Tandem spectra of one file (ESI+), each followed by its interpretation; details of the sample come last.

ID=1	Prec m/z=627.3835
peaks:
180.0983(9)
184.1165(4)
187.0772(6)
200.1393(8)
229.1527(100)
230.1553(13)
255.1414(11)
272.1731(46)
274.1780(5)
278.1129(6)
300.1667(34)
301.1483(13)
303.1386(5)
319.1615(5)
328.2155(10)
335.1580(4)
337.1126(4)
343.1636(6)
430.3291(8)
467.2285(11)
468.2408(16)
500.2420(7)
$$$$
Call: Ion C33H51N6O6+, likely [M+H]+ of C33H50N6O6; structure open. This scan alone may not settle the call. Confidence 0.86. Elutes at 4.5 min.
Peak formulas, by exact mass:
  m/z 500.2420 C25H34N5O6+
  m/z 468.2408 C26H34N3O5+
  m/z 467.2285 C25H31N4O5+
  m/z 328.2155 C11H30N5O6+
  m/z 301.1483 C12H21N4O5+
  m/z 272.1731 C16H22N3O+
  m/z 229.1527 C11H21N2O3+
  m/z 184.1165 C7H14N5O+

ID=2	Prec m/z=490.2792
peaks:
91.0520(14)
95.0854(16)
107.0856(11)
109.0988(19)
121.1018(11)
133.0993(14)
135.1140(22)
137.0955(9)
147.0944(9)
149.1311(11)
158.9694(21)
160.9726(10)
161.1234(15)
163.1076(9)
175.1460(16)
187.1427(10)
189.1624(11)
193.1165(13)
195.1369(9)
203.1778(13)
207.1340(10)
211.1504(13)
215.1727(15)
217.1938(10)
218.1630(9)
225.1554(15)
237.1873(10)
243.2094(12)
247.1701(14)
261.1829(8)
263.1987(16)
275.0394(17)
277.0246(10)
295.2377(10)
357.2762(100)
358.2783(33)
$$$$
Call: Ion formula probably C24H44NO7S+. Confidence 0.51. Elutes at 5.2 min.
Peak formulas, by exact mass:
  m/z 357.2762 C21H41O2S+
  m/z 295.2377 C22H31+
  m/z 263.1987 C17H27O2+
  m/z 261.1829 C17H25O2+
  m/z 217.1938 C16H25+
  m/z 211.1504 C13H23S+
  m/z 207.1340 C13H19O2+
  m/z 203.1778 C15H23+
  m/z 195.1369 C12H19O2+
  m/z 189.1624 C14H21+
  m/z 175.1460 C13H19+
  m/z 160.9726 CH5O7S+
  m/z 149.1311 C11H17+
  m/z 137.0955 C9H13O+
  m/z 135.1140 C10H15+
  m/z 133.0993 C10H13+
  m/z 121.1018 C9H13+
  m/z 109.0988 C8H13+
  m/z 107.0856 C8H11+
  m/z 95.0854 C7H11+
  m/z 91.0520 C7H7+
Ranked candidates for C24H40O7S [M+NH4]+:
  CC(CCC(=O)O)C1CCC2C3CCC4CC(OS(=O)(=O)O)CCC4(C)C3CC(O)C12C 0.15
  Ursodeoxycholic acid 3-sulfate, CC(CCC(=O)O)C1CCC2C3C(O)CC4CC(OS(=O)(=O)O)CCC4(C)C3CCC12C 0.03
  other 0.82

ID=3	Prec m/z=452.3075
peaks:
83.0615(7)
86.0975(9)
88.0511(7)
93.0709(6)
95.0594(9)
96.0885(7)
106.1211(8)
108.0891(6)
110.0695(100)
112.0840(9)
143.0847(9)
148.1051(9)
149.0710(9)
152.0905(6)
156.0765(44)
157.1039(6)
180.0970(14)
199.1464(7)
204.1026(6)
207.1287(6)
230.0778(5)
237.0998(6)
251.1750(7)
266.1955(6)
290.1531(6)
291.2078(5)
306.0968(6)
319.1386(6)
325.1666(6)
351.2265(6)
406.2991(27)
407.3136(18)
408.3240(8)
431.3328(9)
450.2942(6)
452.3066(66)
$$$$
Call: Ion formula probably C24H42N3O5+. Confidence 0.59. Elutes at 4.6 min.
Peak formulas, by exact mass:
  m/z 452.3066 precursor
  m/z 406.2991 C23H40N3O3+
  m/z 351.2265 C19H31N2O4+
  m/z 266.1955 C12H28NO5+
  m/z 251.1750 C14H23N2O2+
  m/z 237.0998 C15H13N2O+
  m/z 204.1026 C12H14NO2+
  m/z 199.1464 C15H19+
  m/z 180.0970 C5H14N3O4+
  m/z 156.0765 C6H10N3O2+
  m/z 152.0905 C5H14NO4+
  m/z 149.0710 C8H9N2O+
  m/z 148.1051 C5H14N3O2+
  m/z 143.0847 C11H11+
  m/z 110.0695 C5H8N3+
  m/z 95.0594 C5H7N2+
  m/z 93.0709 C7H9+
  m/z 86.0975 C5H12N+
  m/z 83.0615 C4H7N2+
Ranked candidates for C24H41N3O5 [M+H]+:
  O=C(O)CCCCCCCCCCCCCCCCC(=O)NC(Cc1cnc[nH]1)C(=O)O (in silico) 0.12
  other 0.88

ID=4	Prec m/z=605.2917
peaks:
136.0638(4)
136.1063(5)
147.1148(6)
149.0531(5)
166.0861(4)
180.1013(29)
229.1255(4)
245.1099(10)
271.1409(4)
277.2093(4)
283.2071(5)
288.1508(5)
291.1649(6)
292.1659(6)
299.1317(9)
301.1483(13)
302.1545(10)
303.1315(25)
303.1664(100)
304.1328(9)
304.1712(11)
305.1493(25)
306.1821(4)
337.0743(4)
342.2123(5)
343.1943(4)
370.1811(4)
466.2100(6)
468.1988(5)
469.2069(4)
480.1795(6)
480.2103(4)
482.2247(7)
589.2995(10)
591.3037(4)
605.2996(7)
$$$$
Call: Ion C33H41N4O7+, likely [M+H]+ of C33H40N4O7; structure open. This scan alone may not settle the call. Confidence 0.91. Elutes at 4.8 min.
Peak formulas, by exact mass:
  m/z 605.2996 precursor
  m/z 480.1795 C30H26NO5+
  m/z 468.1988 C26H30NO7+
  m/z 343.1943 C15H27N4O5+
  m/z 337.0743 C13H13N4O7+
  m/z 303.1315 C16H19N2O4+
  m/z 301.1483 C12H21N4O5+
  m/z 299.1317 C12H19N4O5+
  m/z 277.2093 C13H29N2O4+
  m/z 229.1255 C9H17N4O3+
  m/z 180.1013 C10H14NO2+
  m/z 166.0861 C9H12NO2+
  m/z 149.0531 C4H9N2O4+
  m/z 147.1148 C11H15+
  m/z 136.1063 C4H14N3O2+

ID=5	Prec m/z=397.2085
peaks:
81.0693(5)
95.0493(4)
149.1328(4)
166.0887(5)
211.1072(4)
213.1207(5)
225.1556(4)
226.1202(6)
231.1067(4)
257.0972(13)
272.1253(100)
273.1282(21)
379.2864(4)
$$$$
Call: Ion C23H29N2O4+, likely [M+H]+ of C23H28N2O4; structure open. This scan alone may not settle the call. Confidence 0.73. Elutes at 4.8 min.
Peak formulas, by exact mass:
  m/z 272.1253 C16H18NO3+
  m/z 226.1202 C15H16NO+
  m/z 225.1556 C12H21N2O2+
  m/z 213.1207 C10H17N2O3+
  m/z 211.1072 C10H15N2O3+
  m/z 149.1328 C11H17+
  m/z 95.0493 C6H7O+
  m/z 81.0693 C6H9+

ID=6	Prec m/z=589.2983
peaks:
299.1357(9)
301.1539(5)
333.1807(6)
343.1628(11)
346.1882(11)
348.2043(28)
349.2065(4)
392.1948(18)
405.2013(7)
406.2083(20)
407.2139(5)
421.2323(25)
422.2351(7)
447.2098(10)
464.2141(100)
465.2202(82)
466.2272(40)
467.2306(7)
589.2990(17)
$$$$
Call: Ion C33H41N4O6+, likely [M+H]+ of C33H40N4O6; structure open. Class: Tetrapyrroles and derivatives. Confidence 0.87. Elutes at 4.9 min.
Peak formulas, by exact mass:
  m/z 589.2990 precursor
  m/z 466.2272 C26H32N3O5+
  m/z 465.2202 C28H33O6+
  m/z 447.2098 C28H31O5+
  m/z 406.2083 C24H28N3O3+
  m/z 348.2043 C22H26N3O+
  m/z 346.1882 C22H24N3O+
Ranked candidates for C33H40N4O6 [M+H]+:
  CC=C1C(=CC2=NC(=Cc3[nH]c(CC4NC(=O)C(CC)=C4C)c(C)c3CCC(=O)O)C(CCC(=O)O)=C2C)NC(=O)C1C (in silico) 0.13
  other 0.87

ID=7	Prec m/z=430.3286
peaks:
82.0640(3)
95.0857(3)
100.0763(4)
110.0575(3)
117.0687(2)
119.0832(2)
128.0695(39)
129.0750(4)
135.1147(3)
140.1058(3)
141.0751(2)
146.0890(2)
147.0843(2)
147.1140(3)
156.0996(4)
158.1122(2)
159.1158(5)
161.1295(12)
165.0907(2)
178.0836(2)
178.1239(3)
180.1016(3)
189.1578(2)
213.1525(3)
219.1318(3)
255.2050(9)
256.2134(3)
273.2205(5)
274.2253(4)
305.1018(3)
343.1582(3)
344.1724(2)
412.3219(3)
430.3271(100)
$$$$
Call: Ion C27H44NO3+, likely [M+H]+ of C27H43NO3; structure open. Confidence 0.82. Elutes at 4.5 min.
Peak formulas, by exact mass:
  m/z 430.3271 precursor
  m/z 412.3219 C27H42NO2+
  m/z 273.2205 C19H29O+
  m/z 180.1016 C10H14NO2+
  m/z 178.0836 C10H12NO2+
  m/z 165.0907 C10H13O2+
  m/z 161.1295 C12H17+
  m/z 159.1158 C12H15+
  m/z 156.0996 C8H14NO2+
  m/z 147.1140 C11H15+
  m/z 140.1058 C8H14NO+
  m/z 135.1147 C10H15+
  m/z 128.0695 C6H10NO2+
  m/z 119.0832 C9H11+
  m/z 117.0687 C9H9+
  m/z 110.0575 C6H8NO+
  m/z 100.0763 C5H10NO+
  m/z 95.0857 C7H11+
  m/z 82.0640 C5H8N+

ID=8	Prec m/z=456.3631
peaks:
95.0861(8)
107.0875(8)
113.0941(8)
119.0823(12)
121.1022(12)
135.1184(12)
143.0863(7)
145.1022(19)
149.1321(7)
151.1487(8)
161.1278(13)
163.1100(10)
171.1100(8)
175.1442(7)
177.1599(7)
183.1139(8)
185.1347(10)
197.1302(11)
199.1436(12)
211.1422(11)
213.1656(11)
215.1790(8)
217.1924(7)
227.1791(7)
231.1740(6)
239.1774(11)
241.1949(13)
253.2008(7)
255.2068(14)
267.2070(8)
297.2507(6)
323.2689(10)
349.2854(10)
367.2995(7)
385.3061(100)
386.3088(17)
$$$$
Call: Ion formula probably C26H50NO5+. Confidence 0.55. Elutes at 5.3 min.
Peak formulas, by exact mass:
  m/z 385.3061 C26H41O2+
  m/z 367.2995 C26H39O+
  m/z 323.2689 C24H35+
  m/z 241.1949 C18H25+
  m/z 239.1774 C18H23+
  m/z 231.1740 C16H23O+
  m/z 227.1791 C17H23+
  m/z 217.1924 C16H25+
  m/z 215.1790 C16H23+
  m/z 197.1302 C15H17+
  m/z 183.1139 C14H15+
  m/z 163.1100 C11H15O+
  m/z 151.1487 C11H19+
  m/z 149.1321 C11H17+
  m/z 143.0863 C11H11+
  m/z 121.1022 C9H13+
  m/z 113.0941 C7H13O+
  m/z 95.0861 C7H11+
Ranked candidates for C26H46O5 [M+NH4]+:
  CC(O)C(O)CCC(C)C1CCC2C3C(O)CC4CC(O)CCC4(C)C3CC(O)C12C 0.30
  CC(CCC(O)CCO)C1CCC2C3C(O)CC4CC(O)CCC4(C)C3CC(O)C12C 0.04
  other 0.66

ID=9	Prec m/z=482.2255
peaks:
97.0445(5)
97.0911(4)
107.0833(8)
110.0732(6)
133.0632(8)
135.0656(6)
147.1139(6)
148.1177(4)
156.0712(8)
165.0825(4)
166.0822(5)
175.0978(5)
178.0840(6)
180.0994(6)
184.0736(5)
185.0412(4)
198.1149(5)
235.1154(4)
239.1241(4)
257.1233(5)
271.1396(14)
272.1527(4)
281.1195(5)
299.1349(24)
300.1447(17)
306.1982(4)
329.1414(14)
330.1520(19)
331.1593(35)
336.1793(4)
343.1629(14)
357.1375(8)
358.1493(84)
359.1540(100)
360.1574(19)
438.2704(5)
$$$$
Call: Ion C26H32N3O6+, likely [M+H]+ of C26H31N3O6; structure open. Confidence 0.74. Elutes at 4.6 min.
Peak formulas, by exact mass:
  m/z 359.1540 C19H23N2O5+
  m/z 336.1793 C18H26NO5+
  m/z 331.1593 C18H23N2O4+
  m/z 299.1349 C17H19N2O3+
  m/z 235.1154 C10H19O6+
  m/z 184.0736 C12H10NO+
  m/z 180.0994 C10H14NO2+
  m/z 178.0840 C10H12NO2+
  m/z 147.1139 C11H15+
  m/z 135.0656 C5H11O4+
  m/z 133.0632 C9H9O+
  m/z 107.0833 C8H11+

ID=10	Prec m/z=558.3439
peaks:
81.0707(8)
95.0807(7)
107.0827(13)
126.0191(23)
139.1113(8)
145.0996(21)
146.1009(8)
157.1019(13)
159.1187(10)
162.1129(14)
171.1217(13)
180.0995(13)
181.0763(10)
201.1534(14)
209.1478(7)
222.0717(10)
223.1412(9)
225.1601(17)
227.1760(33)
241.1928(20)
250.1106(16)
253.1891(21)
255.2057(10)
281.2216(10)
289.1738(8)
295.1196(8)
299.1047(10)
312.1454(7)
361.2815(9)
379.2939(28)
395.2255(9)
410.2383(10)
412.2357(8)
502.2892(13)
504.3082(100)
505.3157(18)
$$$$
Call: [M+H]+ of C29H51NO7S; best candidate, uncertain: CC(CCCC(C)C1CCC2C3C(O)CC4CC(O)CCC4(C)C3CC(O)C12C)C(=O)NCCS(=O)(=O)O. Confidence 0.67. Elutes at 5.2 min.
Peak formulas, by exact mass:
  m/z 505.3157 C26H49O7S+
  m/z 504.3082 C29H46NO4S+
  m/z 412.2357 C18H38NO7S+
  m/z 395.2255 C22H35O4S+
  m/z 379.2939 C27H39O+
  m/z 295.1196 C12H23O6S+
  m/z 281.2216 C21H29+
  m/z 250.1106 C10H20NO4S+
  m/z 241.1928 C18H25+
  m/z 227.1760 C17H23+
  m/z 225.1601 C17H21+
  m/z 180.0995 C10H14NO2+
  m/z 162.1129 C7H16NO3+
  m/z 159.1187 C9H19S+
  m/z 157.1019 C9H17S+
  m/z 145.0996 C11H13+
  m/z 139.1113 C9H15O+
  m/z 81.0707 C6H9+
Ranked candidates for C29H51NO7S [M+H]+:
  CC(CCCC(C)C1CCC2C3C(O)CC4CC(O)CCC4(C)C3CC(O)C12C)C(=O)NCCS(=O)(=O)O 0.67
  other 0.33

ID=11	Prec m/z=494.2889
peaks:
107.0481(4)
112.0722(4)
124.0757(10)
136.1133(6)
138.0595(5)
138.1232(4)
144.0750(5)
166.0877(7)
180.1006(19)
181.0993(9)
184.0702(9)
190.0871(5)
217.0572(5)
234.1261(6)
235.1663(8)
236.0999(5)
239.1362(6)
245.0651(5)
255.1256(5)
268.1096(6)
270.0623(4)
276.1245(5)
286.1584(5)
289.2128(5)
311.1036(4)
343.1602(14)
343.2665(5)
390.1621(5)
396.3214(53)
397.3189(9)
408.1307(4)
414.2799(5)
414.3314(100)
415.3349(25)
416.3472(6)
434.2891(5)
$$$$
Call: Ion C27H44NO5S+, likely [M+H]+ of C27H43NO5S; structure open. This scan alone may not settle the call. Confidence 0.76. Elutes at 4.5 min.
Peak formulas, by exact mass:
  m/z 414.3314 C27H44NO2+
  m/z 414.2799 C26H40NOS+
  m/z 396.3214 C27H42NO+
  m/z 343.2665 C20H39O2S+
  m/z 289.2128 C19H29O2+
  m/z 286.1584 C18H24NS+
  m/z 276.1245 C12H22NO4S+
  m/z 255.1256 C10H23O5S+
  m/z 235.1663 C15H23O2+
  m/z 234.1261 C17H16N+
  m/z 181.0993 C14H13+
  m/z 180.1006 C10H14NO2+
  m/z 166.0877 C6H16NO2S+
  m/z 124.0757 C7H10NO+
  m/z 107.0481 C7H7O+

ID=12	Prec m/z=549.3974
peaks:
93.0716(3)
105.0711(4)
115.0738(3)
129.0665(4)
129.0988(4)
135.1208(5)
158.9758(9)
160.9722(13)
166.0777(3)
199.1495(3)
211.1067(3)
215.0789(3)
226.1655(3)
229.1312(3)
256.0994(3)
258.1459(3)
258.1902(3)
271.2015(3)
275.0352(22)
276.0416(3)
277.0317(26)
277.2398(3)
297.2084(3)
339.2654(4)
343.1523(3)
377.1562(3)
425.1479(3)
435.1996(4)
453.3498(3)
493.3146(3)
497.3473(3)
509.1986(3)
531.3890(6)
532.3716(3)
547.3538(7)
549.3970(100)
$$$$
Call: Mass differences fit NH3 to 532.3716, H2O to 531.3890. No confident formula. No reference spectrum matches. Elutes at 5.1 min.

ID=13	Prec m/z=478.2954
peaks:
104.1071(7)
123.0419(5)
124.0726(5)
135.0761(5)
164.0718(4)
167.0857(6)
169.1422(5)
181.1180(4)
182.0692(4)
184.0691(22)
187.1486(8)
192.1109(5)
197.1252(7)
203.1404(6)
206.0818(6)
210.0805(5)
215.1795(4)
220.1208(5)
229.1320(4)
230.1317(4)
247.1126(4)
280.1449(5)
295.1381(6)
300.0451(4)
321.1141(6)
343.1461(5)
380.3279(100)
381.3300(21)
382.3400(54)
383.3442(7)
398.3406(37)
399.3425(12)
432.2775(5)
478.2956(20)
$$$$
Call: Mass differences fit SO3 to 398.3406. Low-mass fragments fit 104.1071 C5H14NO+. No confident formula. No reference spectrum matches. Elutes at 4.8 min.

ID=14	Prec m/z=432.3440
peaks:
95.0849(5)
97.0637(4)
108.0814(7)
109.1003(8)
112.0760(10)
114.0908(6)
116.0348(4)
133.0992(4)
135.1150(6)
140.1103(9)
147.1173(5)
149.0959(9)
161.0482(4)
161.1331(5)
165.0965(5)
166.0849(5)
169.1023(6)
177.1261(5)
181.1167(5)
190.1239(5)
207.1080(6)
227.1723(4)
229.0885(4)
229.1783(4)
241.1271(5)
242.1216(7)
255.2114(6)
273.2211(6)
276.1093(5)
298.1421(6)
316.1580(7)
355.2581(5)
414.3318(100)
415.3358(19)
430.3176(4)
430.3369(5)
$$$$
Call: Ion formula probably C27H46NO3+. Confidence 0.87. Elutes at 4.8 min.
Peak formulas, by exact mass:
  m/z 414.3318 C27H44NO2+
  m/z 355.2581 C24H35O2+
  m/z 273.2211 C19H29O+
  m/z 255.2114 C19H27+
  m/z 229.1783 C13H25O3+
  m/z 177.1261 C12H17O+
  m/z 166.0849 C9H12NO2+
  m/z 161.1331 C12H17+
  m/z 149.0959 C10H13O+
  m/z 147.1173 C11H15+
  m/z 135.1150 C10H15+
  m/z 133.0992 C10H13+
  m/z 116.0348 C4H6NO3+
  m/z 114.0908 C6H12NO+
  m/z 112.0760 C6H10NO+
  m/z 109.1003 C8H13+
  m/z 108.0814 C7H10N+
  m/z 97.0637 C6H9O+
  m/z 95.0849 C7H11+

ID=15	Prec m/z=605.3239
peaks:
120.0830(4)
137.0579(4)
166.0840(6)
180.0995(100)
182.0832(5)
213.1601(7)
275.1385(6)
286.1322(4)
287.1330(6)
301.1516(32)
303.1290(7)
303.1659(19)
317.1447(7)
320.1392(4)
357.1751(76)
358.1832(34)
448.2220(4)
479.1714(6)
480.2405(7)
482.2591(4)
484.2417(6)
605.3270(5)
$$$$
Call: Ion formula probably C34H45N4O6+. This scan alone may not settle the call. Confidence 0.67. Elutes at 4.7 min.
Peak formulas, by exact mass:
  m/z 605.3270 precursor
  m/z 482.2591 C27H36N3O5+
  m/z 480.2405 C27H34N3O5+
  m/z 287.1330 C11H19N4O5+
  m/z 286.1322 C19H16N3+
  m/z 180.0995 C10H14NO2+
  m/z 166.0840 C9H12NO2+
  m/z 137.0579 C8H9O2+

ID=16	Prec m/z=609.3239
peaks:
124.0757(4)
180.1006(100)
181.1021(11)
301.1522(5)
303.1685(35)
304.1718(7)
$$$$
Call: Ion C33H45N4O7+, likely [M+H]+ of C33H44N4O7; structure open. Confidence 0.87. Elutes at 4.7 min.
Peak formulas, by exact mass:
  m/z 301.1522 C17H21N2O3+
  m/z 180.1006 C10H14NO2+
  m/z 124.0757 C7H10NO+
Ranked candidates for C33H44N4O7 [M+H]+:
  CCC1=C(C)C(Cc2[nH]c(Cc3[nH]c(CC4NC(=O)C(C)=C4CCO)c(C)c3CCC(=O)O)c(CCC(=O)O)c2C)NC1=O 0.30
  CC=C1C(=O)NC(Cc2[nH]c(Cc3[nH]c(=CC4NC(=O)C(C)C4CC)c(=CO)c3CCC(=O)O)c(CCC(=O)O)c2C)C1C 0.04
  CCC1C(=O)NC(Cc2[nH]c(Cc3[nH]c(C=C4NC(=O)C(C)C4CC)c(C)c3CCC(=O)O)c(CCC(=O)O)c2C)C1=CO 0.04
  other 0.62

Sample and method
Organisms in the study include: Homo sapiens, Bacteria
Instrument: Orbitrap Fusion
Preparation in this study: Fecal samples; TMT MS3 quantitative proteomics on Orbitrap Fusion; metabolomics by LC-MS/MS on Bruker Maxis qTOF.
Project: UC Severity Multiomics MSV000082094
Tags: Ulcerative Colitis, Metaproteomics, Quantitative Proteomics
